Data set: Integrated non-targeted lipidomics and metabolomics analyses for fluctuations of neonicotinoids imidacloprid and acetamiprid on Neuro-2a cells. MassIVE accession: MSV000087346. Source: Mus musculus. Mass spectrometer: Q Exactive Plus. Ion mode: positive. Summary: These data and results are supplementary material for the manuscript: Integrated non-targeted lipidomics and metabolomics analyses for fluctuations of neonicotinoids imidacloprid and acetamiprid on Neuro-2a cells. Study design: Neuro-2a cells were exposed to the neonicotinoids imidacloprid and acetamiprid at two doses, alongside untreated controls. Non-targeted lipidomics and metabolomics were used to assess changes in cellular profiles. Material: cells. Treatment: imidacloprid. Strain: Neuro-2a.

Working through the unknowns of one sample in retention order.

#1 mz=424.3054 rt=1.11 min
peakList = [(424.305, 576, "C24H42NO5+ (precursor)"), (324.216, 406), (302.196, 679), (220.934, 873), (184.170, 371), (128.107, 506, "C7H14NO+"), (123.117, 3313), (103.095, 369), (102.092, 10000, "C5H12NO+"), (90.977, 1037), (81.070, 626, "C6H9+"), (62.061, 390)]
C24H42NO5+; most likely C24H41NO5 as [M+H]+. No structure assigned.

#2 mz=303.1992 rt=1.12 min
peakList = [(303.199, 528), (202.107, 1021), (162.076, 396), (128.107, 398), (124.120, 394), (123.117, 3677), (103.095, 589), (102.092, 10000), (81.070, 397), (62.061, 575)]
C15H28NO5+; most likely C15H27NO5 as [M+H]+. No structure assigned. The selected precursor is its M+1 isotope peak.

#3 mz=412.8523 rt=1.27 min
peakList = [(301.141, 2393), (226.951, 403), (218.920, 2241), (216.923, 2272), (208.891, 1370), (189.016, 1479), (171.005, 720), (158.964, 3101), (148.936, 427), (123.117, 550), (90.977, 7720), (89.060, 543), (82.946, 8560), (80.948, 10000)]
Reads as inorganic or metal-containing ion.

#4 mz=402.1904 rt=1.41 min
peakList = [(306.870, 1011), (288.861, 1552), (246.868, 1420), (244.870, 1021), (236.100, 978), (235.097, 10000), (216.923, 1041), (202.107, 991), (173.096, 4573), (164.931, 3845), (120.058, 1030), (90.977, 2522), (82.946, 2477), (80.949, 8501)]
No confident match or formula.

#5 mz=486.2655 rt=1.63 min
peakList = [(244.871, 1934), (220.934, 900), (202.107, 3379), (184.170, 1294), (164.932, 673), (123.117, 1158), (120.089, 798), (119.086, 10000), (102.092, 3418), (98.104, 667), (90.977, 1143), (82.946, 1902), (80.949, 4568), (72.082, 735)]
By mass alone: 119.086 C9H11+, 102.092 C5H12NO+, 72.082 C4H10N+.

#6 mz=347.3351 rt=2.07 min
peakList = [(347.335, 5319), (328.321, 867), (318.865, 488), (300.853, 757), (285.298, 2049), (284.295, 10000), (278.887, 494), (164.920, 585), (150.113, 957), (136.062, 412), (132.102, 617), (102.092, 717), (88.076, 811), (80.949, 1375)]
[M+H]+ of C20H43NO3; a weak lead is 2-[2-(2-hydroxyethoxy)ethyl-tetradecylamino]ethanol, CCCCCCCCCCCCCCN(CCO)CCOCCO or something close to it. The selected precursor is its M+1 isotope peak.

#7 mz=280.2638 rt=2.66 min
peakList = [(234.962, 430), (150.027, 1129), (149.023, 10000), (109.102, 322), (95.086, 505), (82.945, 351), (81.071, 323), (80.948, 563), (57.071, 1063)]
The ion is C18H34NO+. A better scan would help confirm this. Much of the strong signal is not assigned to this ion.

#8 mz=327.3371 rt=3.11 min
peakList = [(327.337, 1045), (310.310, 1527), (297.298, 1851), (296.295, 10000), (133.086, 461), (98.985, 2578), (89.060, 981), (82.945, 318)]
C20H43N2O+; most likely C20H42N2O as [M+H]+. No structure assigned.

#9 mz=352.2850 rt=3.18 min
peakList = [(334.275, 700, "C21H36NO2+ (loss of H2O)"), (292.235, 681), (291.232, 3625, "C19H31O2+ (loss of C2H7NO)"), (232.929, 635), (194.116, 799), (165.128, 944, "C11H17O+ (loss of C10H21NO2)"), (123.117, 584), (109.102, 687, "C8H13+"), (107.967, 1780), (95.086, 1135, "C7H11+"), (90.977, 10000), (81.071, 945, "C6H9+"), (81.019, 1146), (62.061, 9136, "C2H8NO+")]
C21H38NO3+; most likely C21H37NO3 as [M+H]+. No structure assigned.

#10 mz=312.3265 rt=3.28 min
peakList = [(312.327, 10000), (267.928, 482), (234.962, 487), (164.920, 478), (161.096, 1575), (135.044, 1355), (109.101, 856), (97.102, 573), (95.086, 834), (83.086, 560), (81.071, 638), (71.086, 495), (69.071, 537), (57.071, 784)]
Tentative composition C20H42NO+.

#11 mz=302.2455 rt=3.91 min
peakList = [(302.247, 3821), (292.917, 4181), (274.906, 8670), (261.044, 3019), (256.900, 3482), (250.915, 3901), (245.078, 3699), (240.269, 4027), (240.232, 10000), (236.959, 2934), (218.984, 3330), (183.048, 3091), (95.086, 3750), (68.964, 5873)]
By mass alone: 95.086 C7H11+.

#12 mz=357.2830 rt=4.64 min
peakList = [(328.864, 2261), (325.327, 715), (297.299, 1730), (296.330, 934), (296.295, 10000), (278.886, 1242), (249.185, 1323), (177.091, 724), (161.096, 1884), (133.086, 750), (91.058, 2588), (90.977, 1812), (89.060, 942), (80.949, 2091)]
By mass alone: 133.086 C6H13O3+, 89.060 C4H9O2+.

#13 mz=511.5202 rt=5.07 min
peakList = [(312.290, 5591, "C19H38NO2+ (loss of C13H29N)"), (256.264, 7251, "C16H34NO+"), (255.232, 1726, "C16H31O2+"), (147.065, 6216), (129.055, 7295), (123.117, 2437), (111.044, 3374, "C6H7O2+"), (101.060, 5078, "C5H9O2+"), (99.117, 1056, "C7H15+"), (89.060, 1160), (85.102, 8818, "C6H13+"), (80.948, 911), (71.086, 10000, "C5H11+"), (57.071, 7930, "C4H9+")]
Tentative composition C32H67N2O2+.

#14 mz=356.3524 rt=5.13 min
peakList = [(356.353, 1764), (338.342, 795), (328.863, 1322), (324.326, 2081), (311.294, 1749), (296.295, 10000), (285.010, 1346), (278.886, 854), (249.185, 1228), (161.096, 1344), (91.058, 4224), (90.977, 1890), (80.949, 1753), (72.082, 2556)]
The ion is C22H46NO2+.

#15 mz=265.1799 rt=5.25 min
peakList = [(247.242, 574), (178.095, 1065), (177.091, 10000, "C11H13O2+ (loss of C5H12O)"), (149.133, 447, "C11H17+ (loss of C5H8O3)"), (135.117, 740, "C10H15+ (loss of C6H10O3)"), (123.117, 354), (121.101, 620, "C9H13+ (loss of C7H12O3)"), (111.117, 547, "C8H15+ (loss of C8H10O3)"), (109.102, 663, "C8H13+ (loss of C8H12O3)"), (97.102, 1108, "C7H13+ (loss of C9H12O3)"), (95.086, 1027, "C7H11+ (loss of C9H14O3)"), (83.086, 960, "C6H11+ (loss of C10H14O3)"), (81.071, 679, "C6H9+ (loss of C10H16O3)"), (69.071, 778, "C5H9+ (loss of C11H16O3)")]
C16H25O3+; most likely C16H24O3 as [M+H]+. No structure assigned.

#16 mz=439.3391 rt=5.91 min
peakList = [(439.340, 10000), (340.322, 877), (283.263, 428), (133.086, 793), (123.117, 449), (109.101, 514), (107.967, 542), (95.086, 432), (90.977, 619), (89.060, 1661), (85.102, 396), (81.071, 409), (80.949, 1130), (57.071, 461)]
By mass alone: 133.086 C6H13O3+, 109.101 C8H13+, 95.086 C7H11+, 89.060 C4H9O2+, 85.102 C6H13+, 81.071 C6H9+, 57.071 C4H9+. Possible markers: 133.086 (polyethylene glycol unit), 89.060 (polyethylene glycol unit).

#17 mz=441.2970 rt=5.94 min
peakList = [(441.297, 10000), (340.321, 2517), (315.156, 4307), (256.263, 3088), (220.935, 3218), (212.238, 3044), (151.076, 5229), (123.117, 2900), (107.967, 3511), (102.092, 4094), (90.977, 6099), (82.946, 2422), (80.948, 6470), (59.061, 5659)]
Tentative composition C26H42NaO4+.

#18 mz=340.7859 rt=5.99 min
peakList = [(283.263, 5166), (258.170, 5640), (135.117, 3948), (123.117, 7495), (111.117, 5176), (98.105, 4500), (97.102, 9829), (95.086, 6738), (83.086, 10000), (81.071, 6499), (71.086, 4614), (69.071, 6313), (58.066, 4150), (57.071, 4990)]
By mass alone: 135.117 C10H15+, 111.117 C8H15+, 97.102 C7H13+, 95.086 C7H11+, 83.086 C6H11+, 81.071 C6H9+, 71.086 C5H11+, 69.071 C5H9+, 58.066 C3H8N+, 57.071 C4H9+.

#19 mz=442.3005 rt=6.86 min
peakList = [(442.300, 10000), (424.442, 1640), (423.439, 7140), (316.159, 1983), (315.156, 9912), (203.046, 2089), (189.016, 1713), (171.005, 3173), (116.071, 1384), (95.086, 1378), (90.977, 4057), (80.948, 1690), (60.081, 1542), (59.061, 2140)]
Tentative composition C26H42NaO4+. The selected precursor is its M+1 isotope peak.

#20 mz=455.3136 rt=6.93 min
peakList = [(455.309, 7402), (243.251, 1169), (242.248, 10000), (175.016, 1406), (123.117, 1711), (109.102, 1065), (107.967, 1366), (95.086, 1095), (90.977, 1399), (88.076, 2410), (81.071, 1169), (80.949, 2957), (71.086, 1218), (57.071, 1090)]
By mass alone: 109.102 C8H13+, 95.086 C7H11+, 88.076 C4H10NO+, 81.071 C6H9+, 71.086 C5H11+, 57.071 C4H9+.

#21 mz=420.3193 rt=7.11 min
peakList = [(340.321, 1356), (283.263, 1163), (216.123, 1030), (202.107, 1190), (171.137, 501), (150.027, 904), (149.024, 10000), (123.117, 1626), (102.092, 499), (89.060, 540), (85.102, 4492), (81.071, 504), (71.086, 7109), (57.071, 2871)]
[M+H]+ of C26H42O4; a weak lead is Diisononyl phthalate, CC(C)CCCCCCOC(=O)c1ccccc1C(=O)OCCCCCCC(C)C or something close to it. Class: Benzene and substituted derivatives. The selected precursor is its M+1 isotope peak.

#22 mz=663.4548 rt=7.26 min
peakList = [(551.332, 1230, "C34H48O4P+ (loss of C8H16)"), (496.270, 2211), (495.267, 10000, "C30H40O4P+ (loss of C12H24)"), (439.204, 4045, "C26H32O4P+"), (219.175, 1178, "C15H23O+"), (202.108, 744), (177.128, 781, "C12H17O+"), (136.062, 1144), (123.117, 907), (107.967, 779), (90.977, 1365), (80.948, 1780), (73.029, 970), (57.071, 1189, "C4H9+")]
C42H64O4P+; most likely C42H63O4P as [M+H]+. No structure assigned. Class: Organic phosphoric acids and derivatives.
Chance of each structure for C42H63O4P [M+H]+: Tris(2,4-di-tert-butylphenyl)phosphate, CC(C)(C)c1ccc(OP(=O)(Oc2ccc(C(C)(C)C)cc2C(C)(C)C)Oc2ccc(C(C)(C)C)cc2C(C)(C)C)c(C(C)(C)C)c1 (14%); tris(2,3-ditert-butylphenyl) phosphate, CC(C)(C)c1cccc(OP(=O)(Oc2cccc(C(C)(C)C)c2C(C)(C)C)Oc2cccc(C(C)(C)C)c2C(C)(C)C)c1C(C)(C)C (7%); tris(2,6-ditert-butylphenyl) phosphate, CC(C)(C)c1cccc(C(C)(C)C)c1OP(=O)(Oc1c(C(C)(C)C)cccc1C(C)(C)C)Oc1c(C(C)(C)C)cccc1C(C)(C)C (4%); other (75%)

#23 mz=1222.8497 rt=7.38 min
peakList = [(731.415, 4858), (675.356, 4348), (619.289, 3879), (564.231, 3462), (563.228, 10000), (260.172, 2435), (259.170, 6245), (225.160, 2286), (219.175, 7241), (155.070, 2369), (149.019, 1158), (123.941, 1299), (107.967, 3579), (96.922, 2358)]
No annotation.

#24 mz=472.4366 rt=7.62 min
peakList = [(236.149, 3196), (231.159, 3884, "C12H23O4+"), (202.108, 3577), (149.019, 3054), (123.117, 7378), (109.102, 6387, "C8H13+"), (107.967, 4294), (97.102, 3281, "C7H13+"), (95.086, 7476, "C7H11+"), (90.977, 4929), (83.086, 3491, "C6H11+"), (81.070, 6890, "C6H9+"), (80.948, 10000), (71.086, 4431, "C5H11+")]
Tentative composition C28H58NO4+. This ion alone may not settle the call.

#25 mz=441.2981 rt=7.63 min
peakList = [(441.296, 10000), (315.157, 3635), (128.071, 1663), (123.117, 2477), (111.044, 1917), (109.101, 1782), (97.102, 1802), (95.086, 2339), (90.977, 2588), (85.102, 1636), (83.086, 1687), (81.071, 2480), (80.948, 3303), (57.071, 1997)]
By mass alone: 128.071 C6H10NO2+, 111.044 C6H7O2+, 109.101 C8H13+, 97.102 C7H13+, 95.086 C7H11+, 85.102 C6H13+, 83.086 C6H11+, 81.071 C6H9+, 57.071 C4H9+.

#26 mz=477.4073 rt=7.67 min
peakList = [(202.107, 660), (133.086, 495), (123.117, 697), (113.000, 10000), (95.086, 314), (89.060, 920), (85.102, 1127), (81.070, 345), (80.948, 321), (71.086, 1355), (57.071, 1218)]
Formula candidates: C27H58O4P+, score 0.80. The first would be C27H57O4P as [M+H]+. If C27H58O4P+: assigned ions: 113.000 CH6O4P+, 85.102 C6H13+, 71.086 C5H11+, 57.071 C4H9+.

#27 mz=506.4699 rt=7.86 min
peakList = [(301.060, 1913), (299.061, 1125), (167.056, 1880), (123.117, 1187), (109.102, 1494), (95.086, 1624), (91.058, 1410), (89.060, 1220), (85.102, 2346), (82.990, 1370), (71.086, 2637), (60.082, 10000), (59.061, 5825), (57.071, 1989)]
By mass alone: 109.102 C8H13+, 95.086 C7H11+, 89.060 C4H9O2+, 85.102 C6H13+, 71.086 C5H11+, 60.082 C3H10N+, 59.061 C2H7N2+, 57.071 C4H9+.

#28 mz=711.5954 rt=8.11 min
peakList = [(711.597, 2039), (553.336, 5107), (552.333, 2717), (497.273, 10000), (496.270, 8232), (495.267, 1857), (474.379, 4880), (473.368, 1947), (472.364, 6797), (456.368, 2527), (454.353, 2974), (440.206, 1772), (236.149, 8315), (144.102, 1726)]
Unassigned.

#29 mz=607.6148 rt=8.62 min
peakList = [(496.270, 2120), (495.266, 7891), (440.207, 1703), (439.204, 7231), (383.141, 2617), (370.387, 1572), (369.384, 8867, "C23H49N2O+"), (352.358, 3223, "C23H46NO+"), (342.356, 1582), (341.353, 9438, "C21H45N2O+"), (324.326, 3408, "C21H42NO+"), (115.087, 1940, "C5H11N2O+"), (103.123, 1246, "C5H15N2+"), (86.097, 10000, "C5H12N+")]
C39H79N2O2+; most likely C39H78N2O2 as [M+H]+. No structure assigned. Class: Fatty Acyls.
Chance of each structure for C39H78N2O2 [M+H]+: CCCCCCCCCCCCCCCCCC(=O)NCCCCCNC(=O)CCCCCCCCCCCCCCC (in silico) (19%); other (81%)
